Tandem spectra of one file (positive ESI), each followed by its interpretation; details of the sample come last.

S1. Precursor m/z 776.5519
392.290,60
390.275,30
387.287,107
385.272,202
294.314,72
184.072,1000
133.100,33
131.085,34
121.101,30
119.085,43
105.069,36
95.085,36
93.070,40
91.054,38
Tentative composition C45H79NO7P+. tR 3313 s.

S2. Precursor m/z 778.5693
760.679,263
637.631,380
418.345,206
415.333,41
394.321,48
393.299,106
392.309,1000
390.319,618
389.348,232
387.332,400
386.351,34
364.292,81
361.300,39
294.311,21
Composition C45H81NO7P+; not identified further. This scan alone may not settle the call. tR 3387 s.

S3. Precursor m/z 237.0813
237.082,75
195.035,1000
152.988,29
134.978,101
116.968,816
Reads as calcium adduct ion (CaC8H21O3S+). tR 3330 s.

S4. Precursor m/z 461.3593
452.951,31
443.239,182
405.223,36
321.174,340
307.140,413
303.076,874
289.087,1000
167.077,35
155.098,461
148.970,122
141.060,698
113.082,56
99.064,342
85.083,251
Tentative composition C29H49O4+. This scan alone may not settle the call. Some main peaks are unassigned, so the spectrum may be mixed. tR 3291 s.

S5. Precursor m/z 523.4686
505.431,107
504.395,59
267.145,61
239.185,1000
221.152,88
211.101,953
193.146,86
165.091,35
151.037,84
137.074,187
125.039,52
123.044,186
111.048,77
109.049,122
Composition C33H63O4+; not identified further. This scan alone may not settle the call. tR 3348 s.

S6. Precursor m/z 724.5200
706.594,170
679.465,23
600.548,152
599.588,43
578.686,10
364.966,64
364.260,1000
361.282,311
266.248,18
Composition C41H75NO7P+; not identified further. Class: Glycerophospholipids. This scan alone may not settle the call. tR 3276 s.

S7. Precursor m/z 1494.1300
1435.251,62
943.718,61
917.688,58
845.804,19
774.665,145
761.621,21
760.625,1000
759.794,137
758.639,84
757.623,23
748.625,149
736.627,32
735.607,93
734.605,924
Tentative composition C80H164N2NaO16P2+. Another ion of the same compound would help confirm this. Some main peaks are unassigned, so the spectrum may be mixed. tR 3220 s.

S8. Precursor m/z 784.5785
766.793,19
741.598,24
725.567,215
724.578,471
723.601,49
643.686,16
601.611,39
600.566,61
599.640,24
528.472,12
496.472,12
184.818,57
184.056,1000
Tentative composition C44H83NO8P+. This scan alone may not settle the call. tR 3231 s.

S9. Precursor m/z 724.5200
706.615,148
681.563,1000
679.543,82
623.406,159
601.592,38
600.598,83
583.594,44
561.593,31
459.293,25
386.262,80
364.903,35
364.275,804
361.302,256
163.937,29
Composition C39H76NNaO7P+; not identified further. This scan alone may not settle the call. tR 3351 s.

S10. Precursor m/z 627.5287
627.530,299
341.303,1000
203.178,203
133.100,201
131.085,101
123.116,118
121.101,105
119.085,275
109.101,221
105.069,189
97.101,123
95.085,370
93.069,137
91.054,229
Tentative composition C41H71O4+. tR 3268 s.

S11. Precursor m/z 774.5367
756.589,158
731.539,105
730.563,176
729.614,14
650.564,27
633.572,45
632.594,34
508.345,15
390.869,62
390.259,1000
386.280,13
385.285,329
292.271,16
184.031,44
Composition C45H77NO7P+; not identified further. This scan alone may not settle the call. tR 3181 s.

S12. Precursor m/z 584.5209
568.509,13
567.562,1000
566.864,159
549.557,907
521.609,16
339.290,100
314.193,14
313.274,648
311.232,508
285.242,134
Tentative composition C35H70NO5+. Some main peaks are unassigned, so the spectrum may be mixed. tR 3367 s.

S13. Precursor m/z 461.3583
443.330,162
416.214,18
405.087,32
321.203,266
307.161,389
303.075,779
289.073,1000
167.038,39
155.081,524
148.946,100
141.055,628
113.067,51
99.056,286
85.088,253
Tentative composition C29H49O4+. This scan alone may not settle the call. Some main peaks are unassigned, so the spectrum may be mixed. tR 3224 s.

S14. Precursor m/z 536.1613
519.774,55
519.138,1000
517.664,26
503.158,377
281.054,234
Reads as siloxane background ion. This scan alone may not settle the call. tR 3186 s.

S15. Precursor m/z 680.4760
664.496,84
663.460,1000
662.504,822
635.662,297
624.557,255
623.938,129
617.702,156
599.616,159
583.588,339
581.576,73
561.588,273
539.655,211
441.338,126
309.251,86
Tentative composition C42H67NO4P+. Another ion of the same compound would help confirm this. Some main peaks are unassigned, so the spectrum may be mixed. tR 3364 s.

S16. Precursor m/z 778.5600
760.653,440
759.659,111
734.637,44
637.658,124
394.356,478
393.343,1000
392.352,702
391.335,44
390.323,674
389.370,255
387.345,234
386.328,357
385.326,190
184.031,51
Tentative composition C45H79NO7P+. The selected precursor is its M+2 isotope peak. tR 3325 s.

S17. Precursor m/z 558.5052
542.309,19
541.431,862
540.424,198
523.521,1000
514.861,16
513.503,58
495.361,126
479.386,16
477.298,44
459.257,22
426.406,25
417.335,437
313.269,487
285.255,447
Tentative composition C33H68NO5+. Some main peaks are unassigned, so the spectrum may be mixed. tR 3346 s.

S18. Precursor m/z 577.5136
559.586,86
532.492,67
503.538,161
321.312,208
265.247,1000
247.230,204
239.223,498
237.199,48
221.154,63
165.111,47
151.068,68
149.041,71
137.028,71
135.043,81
Composition C37H69O4+; not identified further. This scan alone may not settle the call. tR 3243 s.

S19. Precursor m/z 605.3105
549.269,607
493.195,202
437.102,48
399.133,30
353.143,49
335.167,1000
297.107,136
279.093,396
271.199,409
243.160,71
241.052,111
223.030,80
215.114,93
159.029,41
Composition C33H51O6P2+; not identified further. This scan alone may not settle the call. tR 3230 s.

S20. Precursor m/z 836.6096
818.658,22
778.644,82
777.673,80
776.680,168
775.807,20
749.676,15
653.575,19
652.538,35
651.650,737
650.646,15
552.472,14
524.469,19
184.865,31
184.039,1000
Likely formula C48H86NO8P ([M+H]+, ion C48H87NO8P+). tR 3344 s.

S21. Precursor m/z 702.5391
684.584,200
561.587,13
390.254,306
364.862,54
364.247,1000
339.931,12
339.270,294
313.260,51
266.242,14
Likely formula C39H76NO7P ([M+H]+, ion C39H77NO7P+). This scan alone may not settle the call. tR 3345 s.

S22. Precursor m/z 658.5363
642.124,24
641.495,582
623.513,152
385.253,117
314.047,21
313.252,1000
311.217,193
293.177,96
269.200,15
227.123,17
Tentative composition C41H72NO5+. tR 3341 s.

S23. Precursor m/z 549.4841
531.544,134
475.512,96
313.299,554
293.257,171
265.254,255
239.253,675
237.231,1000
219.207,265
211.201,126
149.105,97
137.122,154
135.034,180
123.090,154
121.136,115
Composition C35H65O4+; not identified further. This scan alone may not settle the call. tR 3370 s.

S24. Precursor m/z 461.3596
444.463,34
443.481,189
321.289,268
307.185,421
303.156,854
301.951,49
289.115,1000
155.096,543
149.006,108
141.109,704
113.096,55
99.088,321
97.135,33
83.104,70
Composition C29H49O4+; not identified further. This scan alone may not settle the call. Some main peaks are unassigned, so the spectrum may be mixed. tR 3355 s.

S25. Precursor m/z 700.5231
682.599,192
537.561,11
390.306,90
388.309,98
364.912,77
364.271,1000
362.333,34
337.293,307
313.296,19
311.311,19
Composition C39H75NO7P+; not identified further. Class: Glycerophospholipids. This scan alone may not settle the call. tR 3189 s.

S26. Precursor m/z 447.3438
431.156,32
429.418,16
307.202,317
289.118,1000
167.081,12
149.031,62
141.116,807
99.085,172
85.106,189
Tentative composition C28H47O4+. This scan alone may not settle the call. Some main peaks are unassigned, so the spectrum may be mixed. tR 3316 s.

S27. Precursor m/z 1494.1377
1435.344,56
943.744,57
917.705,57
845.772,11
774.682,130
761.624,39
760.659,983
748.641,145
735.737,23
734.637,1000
Tentative composition C80H164N2NaO16P2+. Another ion of the same compound would help confirm this. Some main peaks are unassigned, so the spectrum may be mixed. tR 3283 s.

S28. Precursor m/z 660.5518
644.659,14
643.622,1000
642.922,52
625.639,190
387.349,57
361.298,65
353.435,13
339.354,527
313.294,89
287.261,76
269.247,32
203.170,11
Composition C41H74NO5+; not identified further. This scan alone may not settle the call. Some main peaks are unassigned, so the spectrum may be mixed. tR 3403 s.

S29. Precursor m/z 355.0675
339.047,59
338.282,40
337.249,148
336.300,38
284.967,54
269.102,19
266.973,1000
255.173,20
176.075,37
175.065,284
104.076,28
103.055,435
Reads as siloxane background ion. This scan alone may not settle the call. tR 3374 s.

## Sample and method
Species: Mus musculus
Instrument: LTQ Orbitrap Velos
Material: lung
Treatment: mock infection (PBS)
Time: 2 days
Method: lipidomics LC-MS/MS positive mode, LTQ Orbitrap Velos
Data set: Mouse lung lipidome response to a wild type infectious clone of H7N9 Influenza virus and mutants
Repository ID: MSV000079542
